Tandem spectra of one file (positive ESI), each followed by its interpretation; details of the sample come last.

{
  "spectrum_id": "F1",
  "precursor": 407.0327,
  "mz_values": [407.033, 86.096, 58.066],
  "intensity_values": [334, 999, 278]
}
Likely formula C15H24Br2N2O ([M+H]+, ion C15H25Br2N2O+). Class: Benzene and substituted derivatives. Estimated probability 0.80. tR 1.3 min.
Peak formulas, by exact mass: 58.066: C3H8N+; 86.096: C5H12N+; 407.033: C15H25Br2N2O+ precursor
Chance of each structure for C15H24Br2N2O [M+H]+: Aplysamine-1, CN(C)CCCOc1c(Br)cc(CCN(C)C)cc1Br 0.46; CNCCCc1cc(Br)c(OCCCN(C)C)c(Br)c1 (in silico) 0.03; other 0.51

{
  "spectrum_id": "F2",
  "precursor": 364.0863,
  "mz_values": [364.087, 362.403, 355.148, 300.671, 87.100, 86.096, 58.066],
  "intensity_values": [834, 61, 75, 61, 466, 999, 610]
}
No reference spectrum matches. Formula: undetermined. Small ions: 86.096 C5H12N+, 58.066 C3H8N+. Often a marker: 86.096 (leucine or isoleucine immonium); isomers are possible. tR 1.1 min.

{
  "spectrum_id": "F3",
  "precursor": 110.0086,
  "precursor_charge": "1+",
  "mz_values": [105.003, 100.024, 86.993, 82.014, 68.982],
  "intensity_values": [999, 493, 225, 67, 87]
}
Likely magnesium adduct ion: MgC3H4NO2+. Estimated probability 0.96. tR 0.2 min.

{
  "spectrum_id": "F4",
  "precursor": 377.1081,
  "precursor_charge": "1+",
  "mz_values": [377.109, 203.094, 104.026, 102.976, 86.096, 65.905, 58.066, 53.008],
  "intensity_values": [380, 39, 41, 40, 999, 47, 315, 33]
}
Likely formula C19H21ClN2O2S ([M+H]+, ion C19H22ClN2O2S+). Class: Benzothiazines. Estimated probability 0.71. tR 1.1 min.
Peak formulas, by exact mass: 58.066: C3H8N+; 86.096: C5H12N+; 104.026: C4H7ClN+; 377.109: C19H22ClN2O2S+ precursor
Chance of each structure for C19H21ClN2O2S [M+H]+: CC(=O)Oc1ccc2c(c1)N(CCCN(C)C)c1cc(Cl)ccc1S2 0.09; CCN(CC)CCC(=O)N1c2ccccc2S(=O)c2ccc(Cl)cc21 (in silico) 0.06; CC(=O)Oc1cc2c(cc1Cl)N(CCCN(C)C)c1ccccc1S2 0.05; CCN(CC)CCC(=O)N1c2ccccc2Sc2ccc(Cl)c(O)c21 (in silico) 0.03; other 0.77

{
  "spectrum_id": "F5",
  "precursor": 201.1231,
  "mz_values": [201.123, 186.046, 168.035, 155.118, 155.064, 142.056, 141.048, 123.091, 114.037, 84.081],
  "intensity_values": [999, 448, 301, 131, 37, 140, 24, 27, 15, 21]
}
Ion formula C9H17N2O3+; adduct and structure open. This scan alone may not settle the call. tR 0.4 min.

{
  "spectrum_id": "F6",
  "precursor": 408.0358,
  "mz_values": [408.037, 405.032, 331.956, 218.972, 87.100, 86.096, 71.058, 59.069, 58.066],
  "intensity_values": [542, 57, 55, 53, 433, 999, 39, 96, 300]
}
Likely formula C15H24Br2N2O ([M+H]+, ion C15H25Br2N2O+). The selected precursor is its M+1 isotope peak. Estimated probability 0.74. tR 1.0 min.

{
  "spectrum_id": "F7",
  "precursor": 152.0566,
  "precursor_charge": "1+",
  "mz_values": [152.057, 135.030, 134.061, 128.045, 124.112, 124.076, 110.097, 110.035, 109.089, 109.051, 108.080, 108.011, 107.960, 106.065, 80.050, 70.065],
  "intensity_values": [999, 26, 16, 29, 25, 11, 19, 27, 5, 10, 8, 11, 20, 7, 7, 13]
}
Ion formula C5H6N5O+; adduct and structure open. tR 0.4 min.

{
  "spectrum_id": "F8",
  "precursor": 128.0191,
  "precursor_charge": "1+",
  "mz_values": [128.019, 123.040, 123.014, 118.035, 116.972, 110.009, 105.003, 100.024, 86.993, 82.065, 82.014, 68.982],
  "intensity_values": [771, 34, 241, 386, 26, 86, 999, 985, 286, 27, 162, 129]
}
Likely magnesium adduct ion: MgC3H6NO3+. Estimated probability 0.73. tR 0.2 min.

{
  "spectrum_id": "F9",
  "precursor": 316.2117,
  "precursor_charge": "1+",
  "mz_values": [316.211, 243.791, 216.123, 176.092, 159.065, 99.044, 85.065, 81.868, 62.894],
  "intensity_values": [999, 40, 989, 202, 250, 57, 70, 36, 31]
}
Tentatively COC(=O)CCC(=O)OCCN1C(C)(C)CC(O)CC1(C)C (C16H29NO5, [M+H]+). Estimated probability 0.64. tR 1.1 min.
Peak formulas, by exact mass: 85.065: C5H9O+; 99.044: C5H7O2+; 159.065: C7H11O4+ (C9H19NO lost); 176.092: C7H14NO4+ (C9H16O lost); 216.123: C10H18NO4+ (C6H12O lost); 316.211: C16H30NO5+ precursor
Chance of each structure for C16H29NO5 [M+H]+: COC(=O)CCC(=O)OCCN1C(C)(C)CC(O)CC1(C)C 0.64; C=C(CC(=O)OC)OOCCN1C(C)(C)CC(O)CC1(C)C 0.06; COC(=O)CCC(=O)OCCN1C(C)(C)CCC(O)C1(C)C 0.03; other 0.27

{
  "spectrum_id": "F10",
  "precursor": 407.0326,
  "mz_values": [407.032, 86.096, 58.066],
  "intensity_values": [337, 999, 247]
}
Likely formula C15H24Br2N2O ([M+H]+, ion C15H25Br2N2O+). Class: Benzene and substituted derivatives. Estimated probability 0.80. tR 1.0 min.
Peak formulas, by exact mass: 58.066: C3H8N+; 86.096: C5H12N+; 407.032: C15H25Br2N2O+ precursor
Chance of each structure for C15H24Br2N2O [M+H]+: Aplysamine-1, CN(C)CCCOc1c(Br)cc(CCN(C)C)cc1Br 0.46; CNCCCc1cc(Br)c(OCCCN(C)C)c(Br)c1 (in silico) 0.03; other 0.51

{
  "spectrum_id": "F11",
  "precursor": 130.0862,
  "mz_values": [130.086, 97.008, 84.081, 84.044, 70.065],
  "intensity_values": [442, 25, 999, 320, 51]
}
Tentatively Pipecolic acid, O=C(O)C1CCCCN1 (C6H11NO2, [M+H]+). Class: Carboxylic acids and derivatives. Estimated probability 0.70. tR 0.3 min.
Peak formulas, by exact mass: 70.065: C4H8N+ (C2H4O2 lost); 84.044: C4H6NO+ (C2H6O lost); 84.081: C5H10N+ (CH2O2 lost); 130.086: C6H12NO2+ precursor
Chance of each structure for C6H11NO2 [M+H]+: Pipecolic acid, O=C(O)C1CCCCN1 0.70; other 0.30

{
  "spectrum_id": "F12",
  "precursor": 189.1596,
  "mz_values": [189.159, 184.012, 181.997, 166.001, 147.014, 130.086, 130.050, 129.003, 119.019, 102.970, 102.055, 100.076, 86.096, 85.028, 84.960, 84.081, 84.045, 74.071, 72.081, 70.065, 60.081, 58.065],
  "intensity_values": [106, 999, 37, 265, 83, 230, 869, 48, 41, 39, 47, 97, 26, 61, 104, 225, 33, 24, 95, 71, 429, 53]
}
Ion formula C9H21N2O2+; adduct and structure open. This scan alone may not settle the call. Much of the strong signal is not assigned to this ion. tR 0.3 min.

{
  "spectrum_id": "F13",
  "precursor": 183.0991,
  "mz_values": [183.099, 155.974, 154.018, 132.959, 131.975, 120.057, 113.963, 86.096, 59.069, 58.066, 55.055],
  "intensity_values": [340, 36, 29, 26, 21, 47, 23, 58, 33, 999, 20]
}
Reads as inorganic or metal-containing ion. This scan alone may not settle the call. Estimated probability 0.78. tR 0.8 min.

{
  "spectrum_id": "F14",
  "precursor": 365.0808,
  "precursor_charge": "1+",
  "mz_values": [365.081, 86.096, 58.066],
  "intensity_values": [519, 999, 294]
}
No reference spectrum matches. Tentative formulas, best first: C18H19Cl2N2O2+ (score 0.13, explains 51%). Small ions: 86.096 C5H12N+. Often a marker: 86.096 (leucine or isoleucine immonium); isomers are possible. tR 0.9 min.

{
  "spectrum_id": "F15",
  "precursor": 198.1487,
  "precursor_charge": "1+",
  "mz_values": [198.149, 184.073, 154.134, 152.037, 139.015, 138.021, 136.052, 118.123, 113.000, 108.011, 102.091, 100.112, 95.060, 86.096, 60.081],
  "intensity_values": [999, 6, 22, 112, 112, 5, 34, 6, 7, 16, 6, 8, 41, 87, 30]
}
Tentative composition C11H20NO2+. This scan alone may not settle the call. tR 0.3 min.

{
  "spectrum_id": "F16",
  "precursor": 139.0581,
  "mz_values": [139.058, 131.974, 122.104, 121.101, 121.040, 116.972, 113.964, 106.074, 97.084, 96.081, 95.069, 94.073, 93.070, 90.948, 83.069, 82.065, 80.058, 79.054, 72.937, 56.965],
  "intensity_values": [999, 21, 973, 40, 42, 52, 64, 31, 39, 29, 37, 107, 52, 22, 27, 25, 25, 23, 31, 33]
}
Ion formula C7H8NO2+; adduct and structure open. The selected precursor is its M+1 isotope peak. tR 0.4 min.

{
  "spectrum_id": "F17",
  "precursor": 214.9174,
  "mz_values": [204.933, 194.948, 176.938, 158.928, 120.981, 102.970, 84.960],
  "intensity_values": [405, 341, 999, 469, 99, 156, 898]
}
Reads as inorganic or metal-containing ion. Estimated probability 0.80. tR 1.2 min.

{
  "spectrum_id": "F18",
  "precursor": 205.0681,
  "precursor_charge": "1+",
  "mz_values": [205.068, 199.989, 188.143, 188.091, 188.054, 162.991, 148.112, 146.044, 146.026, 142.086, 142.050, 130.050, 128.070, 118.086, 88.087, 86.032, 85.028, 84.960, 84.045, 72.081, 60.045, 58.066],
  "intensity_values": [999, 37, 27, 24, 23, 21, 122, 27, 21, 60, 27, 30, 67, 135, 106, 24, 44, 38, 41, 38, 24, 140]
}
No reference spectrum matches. Formula: undetermined. Small ions: 130.050 C5H8NO3+, 128.070 C6H10NO2+, 84.045 C4H6NO+, 60.045 C2H6NO+, 58.066 C3H8N+. Often a marker: 84.045 (glutamate or glutamine fragment); isomers are possible. tR 0.3 min.

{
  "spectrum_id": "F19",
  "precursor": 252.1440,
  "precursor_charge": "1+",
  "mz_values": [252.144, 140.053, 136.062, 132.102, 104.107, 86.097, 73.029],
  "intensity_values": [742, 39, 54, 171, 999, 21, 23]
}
Likely formula C10H22NO6 ([M]+, ion C10H22NO6+). Estimated probability 0.80. tR 0.3 min.
Peak formulas, by exact mass: 104.107: C5H14NO+ (C5H8O5 lost); 132.102: C6H14NO2+ (C4H8O4 lost); 252.144: C10H22NO6+ precursor
Chance of each structure for C10H22NO6 [M]+: C[N+](C)(C)CCOC(=O)C(O)C(O)C(O)CO (in silico) 0.20; other 0.80

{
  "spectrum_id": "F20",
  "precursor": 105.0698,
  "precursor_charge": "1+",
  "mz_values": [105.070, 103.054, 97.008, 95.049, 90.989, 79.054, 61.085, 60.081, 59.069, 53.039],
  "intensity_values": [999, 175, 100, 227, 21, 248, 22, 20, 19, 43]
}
Ion formula C8H9+; adduct and structure open. This scan alone may not settle the call. tR 0.5 min.

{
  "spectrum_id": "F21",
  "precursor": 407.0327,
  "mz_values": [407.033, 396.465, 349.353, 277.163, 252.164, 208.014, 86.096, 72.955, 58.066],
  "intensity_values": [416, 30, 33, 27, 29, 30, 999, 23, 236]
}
Likely formula C15H24Br2N2O ([M+H]+, ion C15H25Br2N2O+). Class: Benzene and substituted derivatives. Estimated probability 0.79. tR 0.6 min.
Peak formulas, by exact mass: 58.066: C3H8N+; 86.096: C5H12N+; 407.033: C15H25Br2N2O+ precursor
Chance of each structure for C15H24Br2N2O [M+H]+: Aplysamine-1, CN(C)CCCOc1c(Br)cc(CCN(C)C)cc1Br 0.46; CNCCCc1cc(Br)c(OCCCN(C)C)c(Br)c1 (in silico) 0.03; other 0.51

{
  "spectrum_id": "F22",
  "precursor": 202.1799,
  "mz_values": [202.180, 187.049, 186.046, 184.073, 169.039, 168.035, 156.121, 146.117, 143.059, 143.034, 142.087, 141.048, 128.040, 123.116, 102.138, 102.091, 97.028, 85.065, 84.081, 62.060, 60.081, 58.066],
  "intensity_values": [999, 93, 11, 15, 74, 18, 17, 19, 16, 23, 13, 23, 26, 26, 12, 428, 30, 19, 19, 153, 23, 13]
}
Likely 4-Hydroxy-1-(2-hydroxyethyl)-2,2,6,6-tetramethylpiperidine, CC1(C)CC(O)CC(C)(C)N1CCO (C11H23NO2, [M+H]+). Class: Piperidines. Estimated probability 0.74. tR 0.4 min.
Peak formulas, by exact mass: 60.081: C3H10N+ (C8H14O2 lost); 62.060: C2H8NO+ (C9H16O lost); 84.081: C5H10N+ tetrahydropyridinium (piperidine type); 85.065: C5H9O+ (C6H15NO lost); 102.091: C5H12NO+ (C6H12O lost); 123.116: C9H15+ (C2H9NO2 lost); 146.117: C7H16NO2+ (C4H8 lost); 202.180: C11H24NO2+ precursor
Chance of each structure for C11H23NO2 [M+H]+: 4-Hydroxy-1-(2-hydroxyethyl)-2,2,6,6-tetramethylpiperidine, CC1(C)CC(O)CC(C)(C)N1CCO 0.74; 1-(2-hydroxyethyl)-2,2,5,6-tetramethylpiperidin-4-ol, CC1C(O)CC(C)(C)N(CCO)C1C 0.04; 1-(2-hydroxyethyl)-2,2,5,5-tetramethylpiperidin-4-ol, CC1(C)CN(CCO)C(C)(C)CC1O 0.04; other 0.18

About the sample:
Instrument: Q Exactive
Run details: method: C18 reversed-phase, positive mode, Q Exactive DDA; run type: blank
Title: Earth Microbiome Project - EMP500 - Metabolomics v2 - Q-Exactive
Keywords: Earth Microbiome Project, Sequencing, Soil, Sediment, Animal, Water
